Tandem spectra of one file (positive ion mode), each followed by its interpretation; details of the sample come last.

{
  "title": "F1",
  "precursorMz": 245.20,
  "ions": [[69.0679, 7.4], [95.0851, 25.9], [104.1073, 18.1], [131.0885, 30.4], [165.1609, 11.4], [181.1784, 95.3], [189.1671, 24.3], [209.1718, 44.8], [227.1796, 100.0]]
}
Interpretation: Reads as inorganic or metal-containing ion. This scan alone may not settle the call. RT = 14.5 min

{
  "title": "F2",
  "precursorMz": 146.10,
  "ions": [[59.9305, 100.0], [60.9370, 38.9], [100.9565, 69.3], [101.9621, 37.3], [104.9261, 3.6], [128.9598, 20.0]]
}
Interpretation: Reads as inorganic or metal-containing ion. RT = 14.6 min

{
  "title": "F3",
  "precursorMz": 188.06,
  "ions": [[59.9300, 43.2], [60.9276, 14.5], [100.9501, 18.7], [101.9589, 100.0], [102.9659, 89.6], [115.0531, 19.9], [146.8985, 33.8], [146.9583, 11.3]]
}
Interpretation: Reads as inorganic or metal-containing ion. RT = 14.5 min

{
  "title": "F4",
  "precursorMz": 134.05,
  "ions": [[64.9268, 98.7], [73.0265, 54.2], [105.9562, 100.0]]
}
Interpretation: Reads as inorganic or metal-containing ion. RT = 14.6 min

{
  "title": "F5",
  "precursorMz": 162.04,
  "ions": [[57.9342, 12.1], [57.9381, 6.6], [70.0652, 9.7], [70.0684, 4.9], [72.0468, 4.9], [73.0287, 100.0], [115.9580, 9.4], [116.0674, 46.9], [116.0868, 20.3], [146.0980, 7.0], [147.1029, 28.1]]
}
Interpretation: Fragments with one fitting formula: 73.0287 C3H5O2+. No confident formula. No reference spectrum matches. RT = 14.5 min

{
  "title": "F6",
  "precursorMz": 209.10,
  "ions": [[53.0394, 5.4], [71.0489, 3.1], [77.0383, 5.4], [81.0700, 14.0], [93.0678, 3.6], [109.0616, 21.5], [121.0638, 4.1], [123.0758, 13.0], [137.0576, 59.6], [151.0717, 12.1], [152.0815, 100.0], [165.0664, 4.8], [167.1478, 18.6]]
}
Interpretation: Fragments with one fitting formula: 81.0700 C6H9+, 77.0383 C6H5+. No confident formula. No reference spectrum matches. RT = 14.6 min

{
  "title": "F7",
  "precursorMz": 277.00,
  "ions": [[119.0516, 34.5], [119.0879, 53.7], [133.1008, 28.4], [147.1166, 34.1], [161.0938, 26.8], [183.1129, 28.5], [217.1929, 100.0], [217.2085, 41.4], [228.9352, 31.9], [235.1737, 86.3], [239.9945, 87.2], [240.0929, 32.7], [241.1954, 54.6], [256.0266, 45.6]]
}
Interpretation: No confident formula. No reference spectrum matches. RT = 14.5 min

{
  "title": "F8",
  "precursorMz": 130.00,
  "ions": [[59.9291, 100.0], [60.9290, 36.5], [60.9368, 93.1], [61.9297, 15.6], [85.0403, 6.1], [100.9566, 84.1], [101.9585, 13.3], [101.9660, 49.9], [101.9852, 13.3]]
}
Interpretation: Reads as inorganic or metal-containing ion. RT = 14.5 min

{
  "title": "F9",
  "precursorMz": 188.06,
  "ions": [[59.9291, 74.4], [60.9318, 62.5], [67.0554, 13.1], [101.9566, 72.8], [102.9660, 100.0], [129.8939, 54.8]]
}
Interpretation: Reads as inorganic or metal-containing ion. RT = 14.6 min

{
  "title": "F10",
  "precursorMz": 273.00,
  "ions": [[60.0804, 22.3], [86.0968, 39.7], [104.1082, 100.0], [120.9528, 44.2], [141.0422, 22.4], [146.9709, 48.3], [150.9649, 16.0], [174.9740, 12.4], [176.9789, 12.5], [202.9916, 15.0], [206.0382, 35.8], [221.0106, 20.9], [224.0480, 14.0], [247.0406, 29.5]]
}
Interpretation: Reads as inorganic or metal-containing ion. This scan alone may not settle the call. RT = 14.6 min

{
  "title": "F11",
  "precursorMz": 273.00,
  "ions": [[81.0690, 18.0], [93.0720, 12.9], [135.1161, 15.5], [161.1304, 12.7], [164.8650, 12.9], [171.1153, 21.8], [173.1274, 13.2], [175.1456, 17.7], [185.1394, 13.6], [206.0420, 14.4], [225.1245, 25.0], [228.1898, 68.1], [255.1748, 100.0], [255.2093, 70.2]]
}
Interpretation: Reads as inorganic or metal-containing ion. This scan alone may not settle the call. RT = 14.5 min

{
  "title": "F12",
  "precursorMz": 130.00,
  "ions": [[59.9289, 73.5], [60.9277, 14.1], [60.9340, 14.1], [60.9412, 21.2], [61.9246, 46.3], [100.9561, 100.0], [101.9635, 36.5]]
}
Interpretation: Reads as inorganic or metal-containing ion. RT = 14.6 min

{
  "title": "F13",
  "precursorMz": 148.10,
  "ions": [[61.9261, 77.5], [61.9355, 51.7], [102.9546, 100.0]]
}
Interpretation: Reads as inorganic or metal-containing ion. This scan alone may not settle the call. RT = 14.6 min

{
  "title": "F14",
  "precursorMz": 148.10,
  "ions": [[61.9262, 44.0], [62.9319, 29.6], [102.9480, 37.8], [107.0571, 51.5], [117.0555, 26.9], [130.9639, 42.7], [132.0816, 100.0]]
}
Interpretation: Reads as inorganic or metal-containing ion. This scan alone may not settle the call. RT = 14.6 min

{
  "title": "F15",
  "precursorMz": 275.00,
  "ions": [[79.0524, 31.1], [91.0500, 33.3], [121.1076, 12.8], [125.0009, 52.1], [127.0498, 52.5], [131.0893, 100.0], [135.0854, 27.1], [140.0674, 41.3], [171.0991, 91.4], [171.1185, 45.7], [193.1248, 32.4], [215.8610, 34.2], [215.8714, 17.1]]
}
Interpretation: Reads as inorganic or metal-containing ion. This scan alone may not settle the call. RT = 14.5 min

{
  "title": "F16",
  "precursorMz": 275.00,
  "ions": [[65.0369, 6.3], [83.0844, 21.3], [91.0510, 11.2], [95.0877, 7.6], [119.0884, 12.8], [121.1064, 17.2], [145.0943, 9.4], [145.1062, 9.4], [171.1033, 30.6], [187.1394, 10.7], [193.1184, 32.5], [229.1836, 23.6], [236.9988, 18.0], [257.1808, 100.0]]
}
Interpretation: Reads as inorganic or metal-containing ion. This scan alone may not settle the call. RT = 14.5 min

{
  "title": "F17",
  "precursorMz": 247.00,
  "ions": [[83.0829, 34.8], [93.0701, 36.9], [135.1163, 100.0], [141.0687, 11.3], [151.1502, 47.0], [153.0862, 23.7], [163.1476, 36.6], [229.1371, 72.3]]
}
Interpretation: Reads as inorganic or metal-containing ion. This scan alone may not settle the call. RT = 14.5 min

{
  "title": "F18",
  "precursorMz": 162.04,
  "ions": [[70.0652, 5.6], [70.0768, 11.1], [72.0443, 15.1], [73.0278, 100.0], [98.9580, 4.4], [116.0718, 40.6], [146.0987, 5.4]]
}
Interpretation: Fragments with one fitting formula: 72.0443 C3H6NO+. No confident formula. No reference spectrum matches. RT = 14.6 min

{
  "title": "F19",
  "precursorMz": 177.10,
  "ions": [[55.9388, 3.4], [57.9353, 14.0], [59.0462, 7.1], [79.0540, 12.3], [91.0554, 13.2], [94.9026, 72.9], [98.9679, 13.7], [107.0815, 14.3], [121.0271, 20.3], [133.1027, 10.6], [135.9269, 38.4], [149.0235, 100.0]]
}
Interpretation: Fragments with one fitting formula: 107.0815 C3H11N2O2+, 79.0540 C6H7+. No confident formula. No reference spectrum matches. RT = 14.5 min

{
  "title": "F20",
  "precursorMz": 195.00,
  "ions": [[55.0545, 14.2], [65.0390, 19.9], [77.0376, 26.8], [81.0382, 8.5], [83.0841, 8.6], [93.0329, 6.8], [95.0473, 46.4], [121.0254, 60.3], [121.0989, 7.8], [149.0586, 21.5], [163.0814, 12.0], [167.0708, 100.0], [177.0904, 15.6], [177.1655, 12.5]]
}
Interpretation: No confident formula. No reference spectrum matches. RT = 14.6 min

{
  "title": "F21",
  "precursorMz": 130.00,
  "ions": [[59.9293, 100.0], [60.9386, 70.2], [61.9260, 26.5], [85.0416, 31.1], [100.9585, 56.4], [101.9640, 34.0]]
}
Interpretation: Reads as inorganic or metal-containing ion. RT = 14.6 min

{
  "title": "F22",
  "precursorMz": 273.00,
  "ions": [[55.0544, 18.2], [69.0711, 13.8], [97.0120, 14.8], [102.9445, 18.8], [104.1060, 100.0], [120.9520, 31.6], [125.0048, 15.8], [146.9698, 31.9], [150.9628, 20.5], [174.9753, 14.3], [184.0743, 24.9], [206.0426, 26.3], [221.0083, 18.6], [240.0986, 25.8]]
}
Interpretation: Reads as inorganic or metal-containing ion. This scan alone may not settle the call. RT = 14.5 min

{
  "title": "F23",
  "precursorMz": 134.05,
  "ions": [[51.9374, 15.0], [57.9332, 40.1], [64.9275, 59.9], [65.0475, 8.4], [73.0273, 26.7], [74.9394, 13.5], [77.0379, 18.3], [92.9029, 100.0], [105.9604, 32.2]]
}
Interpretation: Reads as inorganic or metal-containing ion. RT = 14.5 min

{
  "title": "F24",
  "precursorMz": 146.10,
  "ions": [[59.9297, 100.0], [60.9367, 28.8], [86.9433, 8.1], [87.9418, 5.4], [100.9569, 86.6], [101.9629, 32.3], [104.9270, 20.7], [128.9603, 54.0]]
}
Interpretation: Reads as inorganic or metal-containing ion. RT = 14.6 min

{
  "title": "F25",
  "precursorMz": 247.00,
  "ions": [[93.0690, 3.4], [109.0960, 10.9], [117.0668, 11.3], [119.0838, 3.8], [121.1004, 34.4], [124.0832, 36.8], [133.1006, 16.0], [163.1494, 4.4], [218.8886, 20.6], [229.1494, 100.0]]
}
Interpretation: Reads as inorganic or metal-containing ion. This scan alone may not settle the call. RT = 14.5 min

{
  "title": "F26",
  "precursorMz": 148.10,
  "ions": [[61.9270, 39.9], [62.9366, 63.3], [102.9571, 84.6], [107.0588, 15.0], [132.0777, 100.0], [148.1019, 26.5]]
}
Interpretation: Reads as inorganic or metal-containing ion. This scan alone may not settle the call. RT = 14.5 min

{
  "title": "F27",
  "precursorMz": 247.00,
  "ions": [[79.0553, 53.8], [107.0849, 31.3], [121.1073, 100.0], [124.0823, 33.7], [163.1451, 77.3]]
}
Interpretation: Reads as inorganic or metal-containing ion. This scan alone may not settle the call. RT = 14.6 min

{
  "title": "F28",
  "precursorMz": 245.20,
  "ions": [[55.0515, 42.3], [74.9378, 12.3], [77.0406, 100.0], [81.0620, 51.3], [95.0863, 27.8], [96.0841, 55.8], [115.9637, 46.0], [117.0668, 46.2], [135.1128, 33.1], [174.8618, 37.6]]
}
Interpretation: Reads as inorganic or metal-containing ion. This scan alone may not settle the call. RT = 14.5 min

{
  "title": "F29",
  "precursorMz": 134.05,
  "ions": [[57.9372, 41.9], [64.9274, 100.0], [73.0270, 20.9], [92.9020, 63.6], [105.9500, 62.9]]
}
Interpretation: Reads as inorganic or metal-containing ion. RT = 14.6 min

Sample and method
Organism: Mus musculus
Acquired on: ABI Sciex 5600 TripleTOF
Study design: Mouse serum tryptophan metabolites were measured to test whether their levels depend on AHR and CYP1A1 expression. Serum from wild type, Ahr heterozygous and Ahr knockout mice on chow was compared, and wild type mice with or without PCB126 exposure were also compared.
Treatment: none (chow diet)
Material: serum
Genotype: Ahr knockout (Ahr-/-)
Sample: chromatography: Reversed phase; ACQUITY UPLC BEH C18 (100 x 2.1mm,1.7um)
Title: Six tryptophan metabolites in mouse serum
